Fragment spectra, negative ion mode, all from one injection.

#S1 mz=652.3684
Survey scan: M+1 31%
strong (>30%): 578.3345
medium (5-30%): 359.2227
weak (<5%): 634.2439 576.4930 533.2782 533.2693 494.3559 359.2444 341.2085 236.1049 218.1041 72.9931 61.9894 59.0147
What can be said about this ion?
Tentative composition C34H54NO11-. Confidence 0.57. Retention 195 s. CE 30.

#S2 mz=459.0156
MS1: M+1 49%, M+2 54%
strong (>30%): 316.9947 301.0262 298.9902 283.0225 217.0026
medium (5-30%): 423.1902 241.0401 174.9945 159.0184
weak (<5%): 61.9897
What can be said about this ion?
No formula scored well. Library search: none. Retention 196 s. CE 30.

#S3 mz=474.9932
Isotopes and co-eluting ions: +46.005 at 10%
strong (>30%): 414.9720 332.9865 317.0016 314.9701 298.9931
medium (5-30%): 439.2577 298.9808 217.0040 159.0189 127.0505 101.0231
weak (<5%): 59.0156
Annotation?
Mass differences fit C2H4O2 to 414.9720. Small ions: 127.0505 C5H7N2O2-. No formula scored well. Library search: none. Retention 198 s. CE 30.

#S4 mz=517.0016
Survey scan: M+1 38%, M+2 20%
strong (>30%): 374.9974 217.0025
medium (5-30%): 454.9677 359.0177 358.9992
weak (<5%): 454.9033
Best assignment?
Reads as metal adduct ion. Confidence 0.51. Retention 198 s. CE 30.

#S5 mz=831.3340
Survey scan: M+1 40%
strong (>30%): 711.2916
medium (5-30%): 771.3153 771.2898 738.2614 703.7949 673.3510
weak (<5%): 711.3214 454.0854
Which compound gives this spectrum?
Mass differences fit C2H4O2 to 771.3153. Tentative composition C38H55O20-. This scan alone may not settle the call. Retention 205 s. CE 30.

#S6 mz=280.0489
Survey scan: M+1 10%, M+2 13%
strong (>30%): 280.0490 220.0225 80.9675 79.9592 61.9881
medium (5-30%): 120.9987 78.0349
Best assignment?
Tentative composition C9H14NO7S-. This scan alone may not settle the call. Retention 209 s. CE 30.

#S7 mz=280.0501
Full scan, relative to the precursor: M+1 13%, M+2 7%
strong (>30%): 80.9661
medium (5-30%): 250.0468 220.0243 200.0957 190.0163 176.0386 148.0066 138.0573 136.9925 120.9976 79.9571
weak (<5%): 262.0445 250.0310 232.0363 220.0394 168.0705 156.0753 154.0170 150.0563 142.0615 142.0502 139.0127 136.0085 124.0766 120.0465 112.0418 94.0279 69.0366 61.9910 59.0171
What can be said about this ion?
No formula scored well. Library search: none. Retention 215 s. CE 30.

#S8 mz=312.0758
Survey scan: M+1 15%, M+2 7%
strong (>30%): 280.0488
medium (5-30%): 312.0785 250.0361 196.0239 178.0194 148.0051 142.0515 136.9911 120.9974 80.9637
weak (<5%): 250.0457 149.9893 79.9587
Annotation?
Mass differences fit CH4O to 280.0488. Small ions: 142.0515 C6H8NO3-. No formula scored well. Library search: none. Retention 219 s. CE 30.

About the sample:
Organism listed for the study: Galaxea fascicularis, Clavularia inflata
MS platform: ABI Sciex 6600 TripleTOF
Method: HILIC, negative mode
Time: 72 h
Material: whole coral holobiont
Treatment: control (27 °C)
Run details: chromatography: HILIC; ACQUITY UPLC BEH Amide (100 x 2.1mm,1.7um)
Dataset: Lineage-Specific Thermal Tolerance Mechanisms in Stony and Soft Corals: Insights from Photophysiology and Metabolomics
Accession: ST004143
